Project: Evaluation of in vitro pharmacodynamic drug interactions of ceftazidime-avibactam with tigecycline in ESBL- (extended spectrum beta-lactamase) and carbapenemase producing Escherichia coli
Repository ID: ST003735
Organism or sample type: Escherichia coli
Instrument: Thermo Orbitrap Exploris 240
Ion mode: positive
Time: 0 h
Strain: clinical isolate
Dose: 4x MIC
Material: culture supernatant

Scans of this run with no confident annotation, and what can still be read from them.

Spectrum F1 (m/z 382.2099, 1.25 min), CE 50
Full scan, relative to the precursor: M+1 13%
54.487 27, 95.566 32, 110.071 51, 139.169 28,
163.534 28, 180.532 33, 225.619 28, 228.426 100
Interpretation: The ion is C17H33KN3O4+. This ion alone may not settle the call. Some main peaks are unassigned, so the spectrum may be mixed.

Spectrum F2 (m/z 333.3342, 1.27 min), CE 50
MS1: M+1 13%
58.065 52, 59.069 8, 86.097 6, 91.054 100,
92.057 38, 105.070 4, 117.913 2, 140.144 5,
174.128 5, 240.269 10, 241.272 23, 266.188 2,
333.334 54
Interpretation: [M]+ of C23H42N; probably Benzyl-dimethyl-tetradecylammonium, CCCCCCCCCCCCCC[N+](C)(C)Cc1ccccc1 or a near isomer. What was isolated is the M+1 isotope of that ion. Confidence 0.89.

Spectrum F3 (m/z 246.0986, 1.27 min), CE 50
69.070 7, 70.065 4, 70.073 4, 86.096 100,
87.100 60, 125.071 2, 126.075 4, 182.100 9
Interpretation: C10H17N2O3S+; most likely C10H16N2O3S as [M+H]+. No structure assigned. Class: Carboxylic acids and derivatives. What was isolated is the M+1 isotope of that ion. Confidence 0.70. The spectrum may be mixed.

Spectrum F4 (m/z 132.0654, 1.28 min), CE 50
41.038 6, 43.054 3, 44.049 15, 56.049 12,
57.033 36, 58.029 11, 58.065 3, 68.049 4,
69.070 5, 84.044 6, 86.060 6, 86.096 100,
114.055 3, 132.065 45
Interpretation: The ion is C5H10NO3+. The spectrum may be mixed.

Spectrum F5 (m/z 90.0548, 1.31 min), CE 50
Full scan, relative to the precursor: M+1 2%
44.049 100 C2H6N+ loss of CH2O2, 90.055 5 C3H8NO2+ (precursor)
Interpretation: Tentatively Alanine, CC(N)C(=O)O (C3H7NO2, [M+H]+). Confidence 0.51.
Chance of each structure for C3H7NO2 [M+H]+: Alanine, CC(N)C(=O)O, p=51% | Sarcosine, CNCC(=O)O, p=13% | other, p=36%

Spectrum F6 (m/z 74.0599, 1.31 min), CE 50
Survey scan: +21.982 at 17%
46.065 7 C2H8N+ loss of CO, 56.049 87 C3H6N+ loss of H2O, 57.033 44 C3H5O+ loss of NH3, 74.060 100 C3H8NO+ (precursor)
Interpretation: C3H8NO+; most likely C3H7NO as [M+H]+. No structure assigned. Confidence 0.89.
Chance of each structure for C3H7NO [M+H]+: Aminoacetone, CC(=O)CN, p=39% | Propanamide, CCC(N)=O, p=9% | 2-aminoprop-2-en-1-ol, C=C(N)CO, p=3% | other, p=49%

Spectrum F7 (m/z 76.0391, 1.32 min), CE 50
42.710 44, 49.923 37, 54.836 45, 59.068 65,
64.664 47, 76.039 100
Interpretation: Best ion formula, uncertain: C2H6NO2+. This scan alone may not settle the call. Some main peaks are unassigned, so the spectrum may be mixed.

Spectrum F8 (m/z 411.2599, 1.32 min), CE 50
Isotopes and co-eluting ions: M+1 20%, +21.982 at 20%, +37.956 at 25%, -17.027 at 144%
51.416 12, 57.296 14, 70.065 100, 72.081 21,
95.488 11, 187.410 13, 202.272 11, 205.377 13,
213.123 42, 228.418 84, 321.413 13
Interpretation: Tentatively CC(C)C(N)C(=O)NC(C(=O)N1CCCC1C(=O)N1CCCC1C(=O)O)C(C)C or a related isomer (C20H34N4O5, [M+H]+). Some main peaks are unassigned, so the spectrum may be mixed.

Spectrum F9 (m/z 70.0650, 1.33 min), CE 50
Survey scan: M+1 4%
41.038 1 C3H5+ loss of CH3N, 43.054 1 C3H7+ loss of HCN, 68.049 1, 70.065 100 C4H8N+ (precursor)
Interpretation: The ion is C4H8N+. Confidence 0.99.

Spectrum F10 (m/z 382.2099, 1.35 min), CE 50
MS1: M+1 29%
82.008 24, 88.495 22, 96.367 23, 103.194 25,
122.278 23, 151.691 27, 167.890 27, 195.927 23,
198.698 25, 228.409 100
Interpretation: The ion is C17H33KN3O4+. This ion alone may not settle the call. Some main peaks are unassigned, so the spectrum may be mixed.

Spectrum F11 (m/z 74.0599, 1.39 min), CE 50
44.930 4, 46.065 5 C2H8N+ loss of CO, 56.049 88 C3H6N+ loss of H2O, 57.033 48 C3H5O+ loss of NH3,
60.408 5, 74.060 100 C3H8NO+ (precursor)
Interpretation: C3H8NO+; most likely C3H7NO as [M+H]+. No structure assigned. Confidence 0.89.
Chance of each structure for C3H7NO [M+H]+: Aminoacetone, CC(=O)CN, p=39% | Propanamide, CCC(N)=O, p=9% | 2-aminoprop-2-en-1-ol, C=C(N)CO, p=3% | other, p=49%

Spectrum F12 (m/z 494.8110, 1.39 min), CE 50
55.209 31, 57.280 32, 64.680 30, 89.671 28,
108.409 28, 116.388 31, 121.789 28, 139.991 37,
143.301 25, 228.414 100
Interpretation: Likely inorganic or metal-containing ion. This scan alone may not settle the call. Confidence 0.78.

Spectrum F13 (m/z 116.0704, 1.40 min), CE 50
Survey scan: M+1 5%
70.065 100 C4H8N+ pyrrolinium (proline/pyrrolidine immonium), 116.071 22 C5H10NO2+ (precursor)
Interpretation: Best structure, with high confidence: Proline, O=C(O)C1CCCN1 (C5H9NO2, [M+H]+). This scan alone may not settle the call. Confidence 0.90.
Chance of each structure for C5H9NO2 [M+H]+: Proline, O=C(O)C1CCCN1, p=90% | other, p=10%

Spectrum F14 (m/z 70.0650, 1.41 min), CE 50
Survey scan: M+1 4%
41.039 1 C3H5+ loss of CH3N, 43.054 1 C3H7+ loss of HCN, 68.049 1, 70.065 100 C4H8N+ (precursor)
Interpretation: The ion is C4H8N+. Confidence 0.99.

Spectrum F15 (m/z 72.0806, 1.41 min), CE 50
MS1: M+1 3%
55.054 94 C4H7+ loss of NH3, 57.057 14, 72.081 100 C4H10N+ (precursor)
Interpretation: The ion is C4H10N+. Possibly formed in the source. Confidence 1.00.

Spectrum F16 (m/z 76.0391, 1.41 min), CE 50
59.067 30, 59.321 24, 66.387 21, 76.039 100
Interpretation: Best ion formula, uncertain: C2H6NO2+. This scan alone may not settle the call.

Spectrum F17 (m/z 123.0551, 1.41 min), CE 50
46.938 3, 57.053 8, 58.037 7, 76.094 3,
78.034 4 C5H4N+ loss of CH3NO, 80.049 30 C5H6N+ loss of HNCO, 95.061 4 C5H7N2+ loss of CO, 96.044 6 C5H6NO+ loss of HCN,
105.074 10, 106.858 4, 123.055 100 C6H7N2O+ (precursor)
Interpretation: C6H7N2O+; most likely C6H6N2O as [M+H]+. No structure assigned. This scan alone may not settle the call. Confidence 0.81. The spectrum may be mixed.
Chance of each structure for C6H6N2O [M+H]+: Nicotinamide, NC(=O)c1cccnc1, p=39% | Isonicotinamide, NC(=O)c1ccncc1, p=8% | 4H-pyrrolo[1,2-e][1,2,5]oxadiazine, C1=NOc2cccn2C1, p=8% | other, p=45%

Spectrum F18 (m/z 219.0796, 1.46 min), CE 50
50.955 10, 56.049 12 C3H6N+, 60.044 29 C2H6NO+, 70.065 28 C4H8N+,
72.081 57 C4H10N+, 74.060 49 C3H8NO+, 84.045 22 C4H6NO+, 86.097 24 C5H12N+,
99.055 28 C4H7N2O+, 120.081 100 C8H10N+ loss of H5NO3S, 127.086 28 C6H11N2O+ loss of C2H4O2S, 155.082 98 C7H11N2O2+ loss of CH4OS
Interpretation: Best ion formula, uncertain: C8H15N2O3S+. Confidence 0.65.

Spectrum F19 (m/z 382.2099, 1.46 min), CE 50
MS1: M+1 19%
110.071 58 C5H8N3+, 110.097 100 C7H12N+, 124.112 99 C8H14N+, 126.128 96 C8H16N+,
138.128 51 C9H16N+, 140.143 74 C9H18N+, 196.198 50
Interpretation: Tentatively Leu-Ile-Val, CCC(C)C(NC(=O)C(N)CC(C)C)C(=O)NC(C(=O)O)C(C)C or a related isomer (C17H33N3O4, [M+K]+). This ion alone may not settle the call. Confidence 0.51.

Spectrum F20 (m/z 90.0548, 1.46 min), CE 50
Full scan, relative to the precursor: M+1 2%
44.049 100 C2H6N+ loss of CH2O2, 90.055 7 C3H8NO2+ (precursor)
Interpretation: Tentatively Alanine, CC(N)C(=O)O (C3H7NO2, [M+H]+). Confidence 0.51.
Chance of each structure for C3H7NO2 [M+H]+: Alanine, CC(N)C(=O)O, p=51% | Sarcosine, CNCC(=O)O, p=13% | other, p=36%

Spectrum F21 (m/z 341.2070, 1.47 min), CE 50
69.070 11 C5H9+, 70.065 20 C4H8N+, 82.065 53 C5H8N+, 83.068 16,
86.096 21 C5H12N+, 97.028 15 C5H5O2+, 111.045 10 C6H7O2+, 114.055 21 C5H8NO2+,
153.138 21 C9H17N2+, 154.143 22, 181.134 64 C10H17N2O+, 182.118 15 C10H16NO2+,
182.137 100, 196.134 10
Interpretation: Best ion formula, uncertain: C17H29N2O5+. This ion alone may not settle the call. Confidence 0.82. The spectrum may be mixed.

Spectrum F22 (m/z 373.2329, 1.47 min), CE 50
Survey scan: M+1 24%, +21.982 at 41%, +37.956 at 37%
51.071 27, 59.049 61 C3H7O+, 86.096 94 C5H12N+, 129.055 100 C6H9O3+,
345.780 27
Interpretation: Best ion formula, uncertain: C18H33N2O6+. Confidence 0.52.
Chance of each structure for C18H32N2O6 [M+H]+: CC(C)CC(N)C(=O)OC1COC2C(OC(=O)C(N)CC(C)C)COC12, p=28% | other, p=72%

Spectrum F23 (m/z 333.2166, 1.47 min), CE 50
58.065 49 C3H8N+, 59.068 6, 91.054 100 C7H7+, 92.057 46,
105.070 3, 140.144 6 C9H18N+, 174.129 3, 234.149 5 C14H20NO2+ loss of C5H9NO,
240.269 10, 241.272 27
Interpretation: Best ion formula, uncertain: C19H29N2O3+. Confidence 0.76. The spectrum may be mixed.

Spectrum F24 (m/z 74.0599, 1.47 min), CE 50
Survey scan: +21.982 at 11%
46.065 9 C2H8N+ loss of CO, 47.959 4, 56.049 82 C3H6N+ loss of H2O, 57.033 44 C3H5O+ loss of NH3,
74.060 100 C3H8NO+ (precursor)
Interpretation: C3H8NO+; most likely C3H7NO as [M+H]+. No structure assigned. Confidence 0.89.
Chance of each structure for C3H7NO [M+H]+: Aminoacetone, CC(=O)CN, p=39% | Propanamide, CCC(N)=O, p=9% | 2-aminoprop-2-en-1-ol, C=C(N)CO, p=3% | other, p=49%

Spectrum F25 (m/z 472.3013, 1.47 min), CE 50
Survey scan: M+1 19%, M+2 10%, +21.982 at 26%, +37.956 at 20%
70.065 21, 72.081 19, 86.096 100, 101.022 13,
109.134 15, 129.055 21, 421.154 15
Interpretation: Ranked ion formulas (unconfirmed): C23H42N3O7+ (score 0.65, explains 78%). The first would be C23H41N3O7 as [M+H]+. Under C23H42N3O7+: fragments: 129.055 C6H9O3+, 86.096 C5H12N+, 72.081 C4H10N+, 70.065 C4H8N+.

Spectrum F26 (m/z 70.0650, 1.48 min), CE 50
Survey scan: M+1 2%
41.038 1 C3H5+ loss of CH3N, 43.054 1 C3H7+ loss of HCN, 68.049 1, 70.065 100 C4H8N+ (precursor)
Interpretation: The ion is C4H8N+. Confidence 0.99.

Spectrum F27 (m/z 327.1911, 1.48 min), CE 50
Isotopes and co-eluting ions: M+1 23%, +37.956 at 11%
55.054 15 C4H7+, 69.033 15 C4H5O+, 69.070 19 C5H9+, 70.065 74 C4H8N+,
72.081 51 C4H10N+, 86.096 44 C5H12N+, 89.060 24 C4H9O2+, 97.028 71 C5H5O2+,
110.060 12 C6H8NO+, 114.055 100 C5H8NO2+, 168.082 14, 168.102 79 C9H14NO2+,
182.118 63 C10H16NO2+, 186.091 17
Interpretation: Best ion formula, uncertain: C16H27N2O5+. Confidence 0.65.

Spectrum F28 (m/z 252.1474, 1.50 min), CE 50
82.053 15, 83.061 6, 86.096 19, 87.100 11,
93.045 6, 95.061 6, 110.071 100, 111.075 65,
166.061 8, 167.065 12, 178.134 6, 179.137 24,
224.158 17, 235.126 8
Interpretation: Low-mass fragments fit 110.071 C5H8N3+, 95.061 C5H7N2+, 93.045 C5H5N2+, 86.096 C5H12N+. Often a marker: 110.071 (histidine immonium), 86.096 (leucine or isoleucine immonium); isomers are possible. The spectrum may be mixed.

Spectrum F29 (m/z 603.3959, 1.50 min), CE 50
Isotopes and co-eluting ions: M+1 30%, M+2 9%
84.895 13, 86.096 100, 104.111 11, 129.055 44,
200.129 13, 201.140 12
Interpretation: Low-mass fragments fit 129.055 C6H9O3+, 86.096 C5H12N+. Often a marker: 86.096 (leucine or isoleucine immonium); isomers are possible.
